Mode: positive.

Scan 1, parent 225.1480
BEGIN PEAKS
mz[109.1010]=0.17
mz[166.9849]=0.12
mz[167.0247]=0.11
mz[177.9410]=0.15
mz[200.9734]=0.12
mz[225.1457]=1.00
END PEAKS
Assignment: Best ion formula, uncertain: C13H21O3+. Elutes at 4.5 min.

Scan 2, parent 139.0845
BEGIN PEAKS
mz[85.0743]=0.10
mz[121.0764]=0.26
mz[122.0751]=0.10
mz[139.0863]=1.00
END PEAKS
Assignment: Likely formula C7H10N2O ([M+H]+, ion C7H11N2O+). This scan alone may not settle the call. Estimated probability 0.72. Elutes at 4.2 min.
Fragment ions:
  139.0863 C7H11N2O+ (precursor)
  121.0764 C7H9N2+ (H2O lost)
  85.0743 C4H9N2+ (C3H2O lost)

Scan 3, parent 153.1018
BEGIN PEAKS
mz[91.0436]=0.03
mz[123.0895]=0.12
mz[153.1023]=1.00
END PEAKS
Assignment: Best ion formula, uncertain: C8H13N2O+. This scan alone may not settle the call. Elutes at 2.6 min.

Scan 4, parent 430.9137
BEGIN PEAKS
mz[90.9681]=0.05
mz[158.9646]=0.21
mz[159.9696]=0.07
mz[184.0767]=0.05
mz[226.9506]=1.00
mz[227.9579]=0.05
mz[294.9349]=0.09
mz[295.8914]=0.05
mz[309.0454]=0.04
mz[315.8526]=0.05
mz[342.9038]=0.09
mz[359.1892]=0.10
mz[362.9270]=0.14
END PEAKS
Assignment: Reads as inorganic or metal-containing ion. Estimated probability 0.80. Elutes at 9.9 min.

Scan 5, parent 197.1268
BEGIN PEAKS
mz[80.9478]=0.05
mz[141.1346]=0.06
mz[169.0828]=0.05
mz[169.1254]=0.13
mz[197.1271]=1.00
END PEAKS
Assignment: Best ion formula, uncertain: C10H17N2O2+. This scan alone may not settle the call. Elutes at 6.6 min.

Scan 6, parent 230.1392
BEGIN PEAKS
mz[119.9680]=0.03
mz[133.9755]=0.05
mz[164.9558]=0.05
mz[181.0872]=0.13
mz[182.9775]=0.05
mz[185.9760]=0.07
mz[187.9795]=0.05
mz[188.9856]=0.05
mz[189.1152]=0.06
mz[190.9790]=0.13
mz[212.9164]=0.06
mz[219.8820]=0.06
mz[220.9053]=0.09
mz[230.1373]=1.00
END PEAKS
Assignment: Best ion formula, uncertain: C12H16N5+. This ion alone may not settle the call. Elutes at 10.0 min.

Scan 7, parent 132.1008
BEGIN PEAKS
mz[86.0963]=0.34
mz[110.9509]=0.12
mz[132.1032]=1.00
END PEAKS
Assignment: Likely formula C6H13NO2 ([M+H]+, ion C6H14NO2+). Likely class: Carboxylic acids and derivatives. This scan alone may not settle the call. Estimated probability 0.81. Elutes at 2.5 min.
Fragment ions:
  132.1032 C6H14NO2+ (precursor)
  86.0963 C5H12N+ (CH2O2 lost)
Possible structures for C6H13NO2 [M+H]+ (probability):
  Isoleucine, CCC(C)C(N)C(=O)O, p=0.25
  Leucine, CC(C)CC(N)C(=O)O, p=0.04
  other, p=0.71

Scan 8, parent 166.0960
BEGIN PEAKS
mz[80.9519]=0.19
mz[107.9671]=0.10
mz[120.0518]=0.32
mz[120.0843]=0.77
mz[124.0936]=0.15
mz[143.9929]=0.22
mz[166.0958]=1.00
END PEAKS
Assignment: Best ion formula, uncertain: C8H12N3O+. This scan alone may not settle the call. Some main peaks are unassigned, so the spectrum may be mixed. Elutes at 7.4 min.

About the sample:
MS platform: maXis
Run type: blank
Dataset: Staphylococcus healthy skin isolates
MassIVE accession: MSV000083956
